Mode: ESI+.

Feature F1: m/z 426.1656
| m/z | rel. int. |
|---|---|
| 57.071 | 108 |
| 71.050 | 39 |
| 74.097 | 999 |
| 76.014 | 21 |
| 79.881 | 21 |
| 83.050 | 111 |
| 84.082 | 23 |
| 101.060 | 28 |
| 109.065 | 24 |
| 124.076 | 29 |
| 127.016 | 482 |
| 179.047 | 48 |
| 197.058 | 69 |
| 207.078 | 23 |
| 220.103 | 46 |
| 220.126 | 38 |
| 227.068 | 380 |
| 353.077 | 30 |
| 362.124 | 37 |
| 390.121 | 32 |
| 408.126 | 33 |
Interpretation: Fragments with one fitting formula: 83.050 C5H7O+, 74.097 C4H12N+. Retention 2.5 min.

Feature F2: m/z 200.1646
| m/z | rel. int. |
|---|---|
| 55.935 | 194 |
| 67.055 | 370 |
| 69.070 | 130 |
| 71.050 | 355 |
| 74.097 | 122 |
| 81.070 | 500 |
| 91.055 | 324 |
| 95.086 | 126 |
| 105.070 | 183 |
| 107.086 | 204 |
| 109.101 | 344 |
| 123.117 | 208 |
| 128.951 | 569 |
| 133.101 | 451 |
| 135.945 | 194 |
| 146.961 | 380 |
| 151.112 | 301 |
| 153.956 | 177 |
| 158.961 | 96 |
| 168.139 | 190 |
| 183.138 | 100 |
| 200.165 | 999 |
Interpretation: Composition C11H22NO2+; not identified further. Retention 6.0 min.
Fragment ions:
  200.165: C11H22NO2+ (precursor)
  183.138: C11H19O2+ (NH3 lost)
  168.139: C10H18NO+ (CH4O lost)
  151.112: C10H15O+ (CH7NO lost)
  133.101: C10H13+ (CH9NO2 lost)
  123.117: C9H15+ (C2H7NO2 lost)
  109.101: C8H13+ (C3H9NO2 lost)
  107.086: C8H11+ (C3H11NO2 lost)
  105.070: C8H9+ (C3H13NO2 lost)
  95.086: C7H11+
  91.055: C7H7+
  81.070: C6H9+
  74.097: C4H12N+
  71.050: C4H7O+
  69.070: C5H9+
  67.055: C5H7+

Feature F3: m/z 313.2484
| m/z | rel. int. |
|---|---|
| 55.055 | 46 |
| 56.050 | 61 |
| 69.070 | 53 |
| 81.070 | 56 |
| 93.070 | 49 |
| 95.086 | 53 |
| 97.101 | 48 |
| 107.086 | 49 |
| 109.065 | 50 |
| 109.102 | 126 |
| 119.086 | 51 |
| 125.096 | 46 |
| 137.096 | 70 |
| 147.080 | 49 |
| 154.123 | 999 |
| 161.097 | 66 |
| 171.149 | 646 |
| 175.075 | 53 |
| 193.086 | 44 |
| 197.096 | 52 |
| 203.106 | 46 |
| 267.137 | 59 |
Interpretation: Best ion formula, uncertain: C17H33N2O3+. Retention 5.2 min.
Fragment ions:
  171.149: C9H19N2O+
  161.097: C11H13O+
  154.123: C9H16NO+
  147.080: C10H11O+
  137.096: C9H13O+
  125.096: C8H13O+
  119.086: C9H11+
  109.102: C8H13+
  109.065: C7H9O+
  107.086: C8H11+
  97.101: C7H13+
  95.086: C7H11+
  93.070: C7H9+
  81.070: C6H9+
  69.070: C5H9+
  56.050: C3H6N+
  55.055: C4H7+

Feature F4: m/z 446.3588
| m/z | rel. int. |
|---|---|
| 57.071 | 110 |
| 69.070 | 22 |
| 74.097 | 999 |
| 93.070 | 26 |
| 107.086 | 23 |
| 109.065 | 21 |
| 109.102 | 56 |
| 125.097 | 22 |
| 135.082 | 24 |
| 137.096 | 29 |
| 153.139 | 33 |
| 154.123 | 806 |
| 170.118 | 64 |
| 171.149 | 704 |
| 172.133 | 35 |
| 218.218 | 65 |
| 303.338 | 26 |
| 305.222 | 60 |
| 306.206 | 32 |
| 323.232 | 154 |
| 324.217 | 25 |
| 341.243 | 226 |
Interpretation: Fragments with one fitting formula: 171.149 C9H19N2O+, 170.118 C9H16NO2+, 154.123 C9H16NO+, 109.102 C8H13+, 74.097 C4H12N+. Formula candidates: C23H48N3O5+ 0.45. Retention 5.7 min.

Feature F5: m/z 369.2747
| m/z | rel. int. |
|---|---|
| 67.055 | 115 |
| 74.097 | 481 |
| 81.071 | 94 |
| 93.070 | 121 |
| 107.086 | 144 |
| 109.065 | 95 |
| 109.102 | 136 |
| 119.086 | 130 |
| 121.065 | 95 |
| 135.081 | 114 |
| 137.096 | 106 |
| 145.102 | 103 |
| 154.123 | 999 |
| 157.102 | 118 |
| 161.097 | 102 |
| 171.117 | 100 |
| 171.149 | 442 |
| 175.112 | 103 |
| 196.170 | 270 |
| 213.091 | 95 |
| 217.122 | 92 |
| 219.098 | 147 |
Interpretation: Best ion formula, uncertain: C20H37N2O4+. Retention 6.1 min.
Fragment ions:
  196.170: C12H22NO+
  175.112: C12H15O+
  171.149: C9H19N2O+
  171.117: C13H15+
  161.097: C11H13O+
  157.102: C12H13+
  154.123: C9H16NO+
  145.102: C11H13+
  137.096: C9H13O+
  135.081: C9H11O+
  121.065: C8H9O+
  119.086: C9H11+
  109.102: C8H13+
  109.065: C7H9O+
  107.086: C8H11+
  93.070: C7H9+
  81.071: C6H9+
  74.097: C4H12N+
  67.055: C5H7+
Chance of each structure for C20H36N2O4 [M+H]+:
  NCC1(CC(=O)OCCOC(=O)CC2(CN)CCCCC2)CCCCC1: 0.10
  none of these: 0.90

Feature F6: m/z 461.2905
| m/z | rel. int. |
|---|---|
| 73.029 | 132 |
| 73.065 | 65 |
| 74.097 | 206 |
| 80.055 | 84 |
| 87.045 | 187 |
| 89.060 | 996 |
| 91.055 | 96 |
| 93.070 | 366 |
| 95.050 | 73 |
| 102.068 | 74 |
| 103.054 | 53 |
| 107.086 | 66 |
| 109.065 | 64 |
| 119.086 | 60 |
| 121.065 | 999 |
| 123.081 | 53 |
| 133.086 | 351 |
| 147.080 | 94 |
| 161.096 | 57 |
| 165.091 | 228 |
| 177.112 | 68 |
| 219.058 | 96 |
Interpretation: Fragments with one fitting formula: 161.096 C11H13O+, 133.086 C6H13O3+, 123.081 C8H11O+, 121.065 C8H9O+, 119.086 C9H11+, 109.065 C7H9O+, 107.086 C8H11+, 103.054 C8H7+, 95.050 C6H7O+, 93.070 C7H9+, 91.055 C7H7+, 89.060 C4H9O2+, 87.045 C4H7O2+, 73.065 C4H9O+, 73.029 C3H5O2+. Often a marker: 133.086 (polyethylene glycol unit), 89.060 (polyethylene glycol unit); isomers are possible. Retention 6.9 min.

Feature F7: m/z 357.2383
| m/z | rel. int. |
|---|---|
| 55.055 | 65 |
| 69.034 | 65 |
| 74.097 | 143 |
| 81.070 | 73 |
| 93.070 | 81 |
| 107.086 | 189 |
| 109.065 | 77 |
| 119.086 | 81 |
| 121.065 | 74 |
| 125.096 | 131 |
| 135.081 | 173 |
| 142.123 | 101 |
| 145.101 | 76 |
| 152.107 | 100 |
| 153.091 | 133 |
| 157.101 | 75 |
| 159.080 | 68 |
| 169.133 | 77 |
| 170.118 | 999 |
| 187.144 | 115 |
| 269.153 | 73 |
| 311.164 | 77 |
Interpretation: Likely formula C18H32N2O5 ([M+H]+, ion C18H33N2O5+). This scan alone may not settle the call. Retention 5.9 min.
Fragment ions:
  187.144: C9H19N2O2+
  170.118: C9H16NO2+
  169.133: C9H17N2O+
  159.080: C11H11O+
  157.101: C12H13+
  153.091: C9H13O2+
  152.107: C9H14NO+
  145.101: C11H13+
  142.123: C8H16NO+
  135.081: C9H11O+
  125.096: C8H13O+
  121.065: C8H9O+
  119.086: C9H11+
  109.065: C7H9O+
  107.086: C8H11+
  93.070: C7H9+
  81.070: C6H9+
  74.097: C4H12N+
  69.034: C4H5O+
  55.055: C4H7+
Chance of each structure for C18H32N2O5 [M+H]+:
  NC(=O)CCCCCCCC(=O)NC(=O)CCCCCCCC(=O)O (in silico): 0.17
  none of these: 0.83

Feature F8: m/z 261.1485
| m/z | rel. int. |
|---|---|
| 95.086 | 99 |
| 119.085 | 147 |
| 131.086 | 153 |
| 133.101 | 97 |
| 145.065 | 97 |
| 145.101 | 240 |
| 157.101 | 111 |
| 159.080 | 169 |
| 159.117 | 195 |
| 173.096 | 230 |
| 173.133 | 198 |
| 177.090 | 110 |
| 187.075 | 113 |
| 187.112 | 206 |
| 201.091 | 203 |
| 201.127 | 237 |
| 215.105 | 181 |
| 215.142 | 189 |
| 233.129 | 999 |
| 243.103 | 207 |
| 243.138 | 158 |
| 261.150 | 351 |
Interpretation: Composition C16H21O3+; not identified further. Retention 6.5 min.
Fragment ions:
  261.150: C16H21O3+ (precursor)
  243.138: C16H19O2+ (H2O lost)
  201.127: C14H17O+ (C2H4O2 lost)
  201.091: C13H13O2+ (C3H8O lost)
  187.112: C13H15O+ (C3H6O2 lost)
  187.075: C12H11O2+ (C4H10O lost)
  173.133: C13H17+ (C3H4O3 lost)
  173.096: C12H13O+ (C4H8O2 lost)
  159.117: C12H15+
  157.101: C12H13+
  145.101: C11H13+
  145.065: C10H9O+
  133.101: C10H13+
  131.086: C10H11+
  119.085: C9H11+
  95.086: C7H11+

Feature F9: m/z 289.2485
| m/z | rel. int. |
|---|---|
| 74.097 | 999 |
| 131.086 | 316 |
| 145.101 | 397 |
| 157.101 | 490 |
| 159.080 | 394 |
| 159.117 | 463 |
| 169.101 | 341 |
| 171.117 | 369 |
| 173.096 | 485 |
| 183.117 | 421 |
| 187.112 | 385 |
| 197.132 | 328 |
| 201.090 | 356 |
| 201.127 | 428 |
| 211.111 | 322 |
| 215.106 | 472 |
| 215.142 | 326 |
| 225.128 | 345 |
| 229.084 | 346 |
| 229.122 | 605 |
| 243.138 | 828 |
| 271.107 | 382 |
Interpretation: Best ion formula, uncertain: C15H33N2O3+. The call may need more than this one scan. Some main peaks are unassigned, so the spectrum may be mixed. Retention 5.2 min.

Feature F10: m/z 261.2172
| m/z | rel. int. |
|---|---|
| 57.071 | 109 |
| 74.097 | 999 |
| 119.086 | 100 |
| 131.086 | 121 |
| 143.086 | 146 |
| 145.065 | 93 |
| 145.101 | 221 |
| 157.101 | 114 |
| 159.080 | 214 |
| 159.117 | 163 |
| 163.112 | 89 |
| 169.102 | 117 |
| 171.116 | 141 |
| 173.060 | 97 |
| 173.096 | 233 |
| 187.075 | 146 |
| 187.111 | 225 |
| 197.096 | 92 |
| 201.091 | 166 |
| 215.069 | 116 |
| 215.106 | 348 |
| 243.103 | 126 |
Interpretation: Fragments with one fitting formula: 74.097 C4H12N+. Retention 3.3 min.

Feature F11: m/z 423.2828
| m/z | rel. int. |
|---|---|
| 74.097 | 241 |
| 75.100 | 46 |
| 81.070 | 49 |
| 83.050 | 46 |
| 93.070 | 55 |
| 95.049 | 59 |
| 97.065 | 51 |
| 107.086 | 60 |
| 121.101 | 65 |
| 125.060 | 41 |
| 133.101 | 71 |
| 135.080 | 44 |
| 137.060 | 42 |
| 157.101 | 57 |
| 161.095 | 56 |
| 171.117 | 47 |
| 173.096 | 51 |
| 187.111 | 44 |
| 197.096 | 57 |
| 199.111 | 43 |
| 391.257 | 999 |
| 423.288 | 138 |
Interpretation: Neutral losses: CH4O to 391.257. Fragments with one fitting formula: 157.101 C12H13+, 133.101 C10H13+, 121.101 C9H13+, 107.086 C8H11+, 97.065 C6H9O+, 95.049 C6H7O+, 93.070 C7H9+, 74.097 C4H12N+. Retention 6.9 min.

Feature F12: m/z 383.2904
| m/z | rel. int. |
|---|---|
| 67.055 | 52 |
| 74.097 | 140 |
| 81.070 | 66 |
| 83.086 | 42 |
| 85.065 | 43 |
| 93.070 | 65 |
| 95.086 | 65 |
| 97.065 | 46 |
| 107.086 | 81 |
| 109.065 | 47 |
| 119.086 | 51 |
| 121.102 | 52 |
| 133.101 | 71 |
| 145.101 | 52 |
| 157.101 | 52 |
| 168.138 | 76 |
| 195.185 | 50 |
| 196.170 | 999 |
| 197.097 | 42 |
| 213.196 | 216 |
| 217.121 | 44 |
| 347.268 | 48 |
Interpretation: Best ion formula, uncertain: C21H39N2O4+. Retention 6.6 min.
Fragment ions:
  213.196: C12H25N2O+
  197.097: C14H13O+
  196.170: C12H22NO+
  195.185: C12H23N2+
  157.101: C12H13+
  145.101: C11H13+
  133.101: C10H13+
  121.102: C9H13+
  119.086: C9H11+
  109.065: C7H9O+
  107.086: C8H11+
  97.065: C6H9O+
  95.086: C7H11+
  93.070: C7H9+
  85.065: C5H9O+
  83.086: C6H11+
  81.070: C6H9+
  74.097: C4H12N+
  67.055: C5H7+

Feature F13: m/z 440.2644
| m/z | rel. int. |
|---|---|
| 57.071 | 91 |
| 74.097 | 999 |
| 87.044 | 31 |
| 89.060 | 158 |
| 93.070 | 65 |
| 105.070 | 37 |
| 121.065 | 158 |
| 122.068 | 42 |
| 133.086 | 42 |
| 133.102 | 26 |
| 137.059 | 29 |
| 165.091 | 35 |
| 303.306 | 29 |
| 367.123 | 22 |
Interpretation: Best ion formula, uncertain: C23H38NO7+. Retention 6.8 min.
Fragment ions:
  133.086: C6H13O3+
  121.065: C8H9O+
  93.070: C7H9+
  89.060: C4H9O2+
  74.097: C4H12N+
  57.071: C4H9+
Chance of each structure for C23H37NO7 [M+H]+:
  CC(C)CNC(=O)CCC(=O)OC1OC2OC3(C)CCC4C(C)CCC(C1C)C24OO3: 0.46
  none of these: 0.54

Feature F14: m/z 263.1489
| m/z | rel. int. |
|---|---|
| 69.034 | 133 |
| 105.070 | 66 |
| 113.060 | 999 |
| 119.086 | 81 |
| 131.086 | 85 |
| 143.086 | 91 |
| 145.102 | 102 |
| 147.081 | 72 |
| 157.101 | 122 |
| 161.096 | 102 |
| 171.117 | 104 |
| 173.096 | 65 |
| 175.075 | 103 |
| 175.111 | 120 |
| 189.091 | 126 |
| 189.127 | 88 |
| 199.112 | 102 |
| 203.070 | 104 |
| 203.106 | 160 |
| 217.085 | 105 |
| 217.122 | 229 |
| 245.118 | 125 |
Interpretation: Likely formula C12H22O6 ([M+H]+, ion C12H23O6+). Retention 4.2 min.

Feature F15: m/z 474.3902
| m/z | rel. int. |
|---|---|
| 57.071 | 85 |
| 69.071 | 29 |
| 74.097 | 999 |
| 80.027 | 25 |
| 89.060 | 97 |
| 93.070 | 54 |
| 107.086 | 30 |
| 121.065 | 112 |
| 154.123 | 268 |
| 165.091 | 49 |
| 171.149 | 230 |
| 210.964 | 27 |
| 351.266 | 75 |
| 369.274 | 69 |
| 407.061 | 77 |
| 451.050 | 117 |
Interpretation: Formula candidates: C25H52N3O5+ 0.68. If right, neutral C25H51N3O5, [M+H]+. Assuming C25H52N3O5+: fragment formulas: 171.149 C9H19N2O+, 165.091 C10H13O2+, 154.123 C9H16NO+, 121.065 C8H9O+, 93.070 C7H9+, 74.097 C4H12N+, 57.071 C4H9+. Retention 6.9 min.

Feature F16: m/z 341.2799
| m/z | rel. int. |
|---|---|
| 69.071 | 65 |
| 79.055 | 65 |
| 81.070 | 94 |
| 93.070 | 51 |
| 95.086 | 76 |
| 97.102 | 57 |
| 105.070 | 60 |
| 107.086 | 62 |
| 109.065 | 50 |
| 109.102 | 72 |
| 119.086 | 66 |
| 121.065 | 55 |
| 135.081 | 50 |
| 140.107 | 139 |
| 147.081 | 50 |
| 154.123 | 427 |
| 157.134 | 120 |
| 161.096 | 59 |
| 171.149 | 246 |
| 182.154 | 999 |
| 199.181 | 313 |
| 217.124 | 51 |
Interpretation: Best ion formula, uncertain: C19H37N2O3+. Retention 6.4 min.
Fragment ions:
  199.181: C11H23N2O+
  182.154: C11H20NO+
  171.149: C9H19N2O+
  161.096: C11H13O+
  157.134: C8H17N2O+
  154.123: C9H16NO+
  147.081: C10H11O+
  140.107: C8H14NO+
  135.081: C9H11O+
  121.065: C8H9O+
  119.086: C9H11+
  109.102: C8H13+
  109.065: C7H9O+
  107.086: C8H11+
  105.070: C8H9+
  97.102: C7H13+
  95.086: C7H11+
  93.070: C7H9+
  81.070: C6H9+
  79.055: C6H7+
  69.071: C5H9+

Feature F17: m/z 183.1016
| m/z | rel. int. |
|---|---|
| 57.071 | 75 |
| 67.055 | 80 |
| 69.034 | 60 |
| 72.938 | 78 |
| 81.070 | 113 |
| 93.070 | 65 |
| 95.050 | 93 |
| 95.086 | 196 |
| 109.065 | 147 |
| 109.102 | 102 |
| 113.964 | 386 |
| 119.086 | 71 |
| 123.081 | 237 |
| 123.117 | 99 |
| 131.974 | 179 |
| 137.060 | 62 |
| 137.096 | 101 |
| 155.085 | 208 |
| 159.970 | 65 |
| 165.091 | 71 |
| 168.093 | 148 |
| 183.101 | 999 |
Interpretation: Composition C10H15O3+; not identified further. Retention 6.8 min.
Fragment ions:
  183.101: C10H15O3+ (precursor)
  165.091: C10H13O2+ (H2O lost)
  137.096: C9H13O+ (CH2O2 lost)
  137.060: C8H9O2+ (C2H6O lost)
  123.081: C8H11O+ (C2H4O2 lost)
  119.086: C9H11+ (CH2O2 + H2O lost)
  109.102: C8H13+ (C2H2O3 lost)
  109.065: C7H9O+ (C3H6O2 lost)
  95.086: C7H11+ (C3H4O3 lost)
  95.050: C6H7O+ (C4H8O2 lost)
  93.070: C7H9+ (C3H6O3 lost)
  81.070: C6H9+
  69.034: C4H5O+
  67.055: C5H7+
  57.071: C4H9+

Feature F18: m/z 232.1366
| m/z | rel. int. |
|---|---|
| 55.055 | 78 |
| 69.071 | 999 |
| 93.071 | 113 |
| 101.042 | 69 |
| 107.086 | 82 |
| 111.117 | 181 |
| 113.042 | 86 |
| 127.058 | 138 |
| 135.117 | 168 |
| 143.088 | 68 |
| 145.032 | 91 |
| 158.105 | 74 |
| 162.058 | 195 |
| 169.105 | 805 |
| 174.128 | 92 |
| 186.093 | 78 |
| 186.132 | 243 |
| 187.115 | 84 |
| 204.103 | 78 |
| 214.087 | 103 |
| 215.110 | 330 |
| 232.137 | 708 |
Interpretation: Best ion formula, uncertain: C11H22NO2S+. The call may need more than this one scan. Retention 4.0 min.
Fragment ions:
  232.137: C11H22NO2S+ (precursor)
  215.110: C11H19O2S+ (NH3 lost)
  187.115: C10H19OS+ (CH3NO lost)
  186.132: C10H20NS+ (CH2O2 lost)
  169.105: C10H17S+ (CH5NO2 lost)
  162.058: C6H12NO2S+ (C5H10 lost)
  145.032: C6H9O2S+ (C5H13N lost)
  135.117: C10H15+ (CH7NO2S lost)
  127.058: C7H11S+
  113.042: C6H9S+
  111.117: C8H15+
  107.086: C8H11+
  101.042: C5H9S+
  93.071: C7H9+
  69.071: C5H9+
  55.055: C4H7+

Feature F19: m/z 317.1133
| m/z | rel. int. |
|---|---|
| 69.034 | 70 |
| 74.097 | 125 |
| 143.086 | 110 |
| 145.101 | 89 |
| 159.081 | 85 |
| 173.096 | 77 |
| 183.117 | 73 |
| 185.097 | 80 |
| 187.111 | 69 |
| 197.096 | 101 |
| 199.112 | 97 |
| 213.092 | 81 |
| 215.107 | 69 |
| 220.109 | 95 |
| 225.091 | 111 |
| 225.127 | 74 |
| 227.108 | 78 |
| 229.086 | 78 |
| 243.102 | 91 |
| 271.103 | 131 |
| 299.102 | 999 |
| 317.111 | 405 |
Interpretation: Fragments with one fitting formula: 173.096 C12H13O+, 159.081 C11H11O+, 145.101 C11H13+, 143.086 C11H11+, 74.097 C4H12N+. Retention 2.6 min.

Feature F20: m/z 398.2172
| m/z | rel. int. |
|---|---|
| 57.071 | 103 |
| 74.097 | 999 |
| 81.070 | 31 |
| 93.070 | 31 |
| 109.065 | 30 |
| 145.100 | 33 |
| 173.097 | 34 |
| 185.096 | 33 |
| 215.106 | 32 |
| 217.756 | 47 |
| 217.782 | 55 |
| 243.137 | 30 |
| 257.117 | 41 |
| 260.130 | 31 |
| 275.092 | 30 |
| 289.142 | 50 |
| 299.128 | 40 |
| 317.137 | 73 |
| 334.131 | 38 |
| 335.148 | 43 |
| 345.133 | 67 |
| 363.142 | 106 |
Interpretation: Best ion formula, uncertain: C20H32NO7+. Retention 4.4 min.
Fragment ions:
  299.128: C18H19O4+ (C2H13NO3 lost)
  74.097: C4H12N+
  57.071: C4H9+

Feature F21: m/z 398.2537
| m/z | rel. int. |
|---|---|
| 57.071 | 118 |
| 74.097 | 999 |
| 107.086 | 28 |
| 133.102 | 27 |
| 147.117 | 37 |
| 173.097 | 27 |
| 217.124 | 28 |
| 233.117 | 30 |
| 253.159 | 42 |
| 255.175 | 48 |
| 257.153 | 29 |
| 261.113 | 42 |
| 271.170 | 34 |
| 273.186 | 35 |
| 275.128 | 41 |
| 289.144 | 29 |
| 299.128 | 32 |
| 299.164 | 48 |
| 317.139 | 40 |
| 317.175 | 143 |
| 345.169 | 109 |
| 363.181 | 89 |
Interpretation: Formula candidates: C21H36NO6+ 0.57. Assuming C21H36NO6+: assigned ions: 299.164 C19H23O3+, 255.175 C18H23O+, 253.159 C18H21O+, 57.071 C4H9+. Retention 5.9 min.

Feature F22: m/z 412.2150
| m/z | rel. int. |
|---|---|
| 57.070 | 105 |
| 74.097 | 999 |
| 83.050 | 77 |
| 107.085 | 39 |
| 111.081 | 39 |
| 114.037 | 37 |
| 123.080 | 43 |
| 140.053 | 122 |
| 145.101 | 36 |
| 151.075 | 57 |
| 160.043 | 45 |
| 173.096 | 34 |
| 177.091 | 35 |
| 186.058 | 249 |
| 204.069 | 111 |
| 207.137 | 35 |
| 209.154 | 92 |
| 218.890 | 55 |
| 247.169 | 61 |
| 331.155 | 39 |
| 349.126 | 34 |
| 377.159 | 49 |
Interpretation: Fragments with one fitting formula: 83.050 C5H7O+, 74.097 C4H12N+, 57.070 C4H9+. Retention 4.4 min.

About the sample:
Source given for the study: environmental samples
MS platform: Q Exactive HF
Preparation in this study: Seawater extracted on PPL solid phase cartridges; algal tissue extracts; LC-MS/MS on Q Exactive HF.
Setting: kelp forest site 2
Extract: PPL solid phase extraction
Material: seawater dissolved organic matter
Water position: Mid_water
Dataset: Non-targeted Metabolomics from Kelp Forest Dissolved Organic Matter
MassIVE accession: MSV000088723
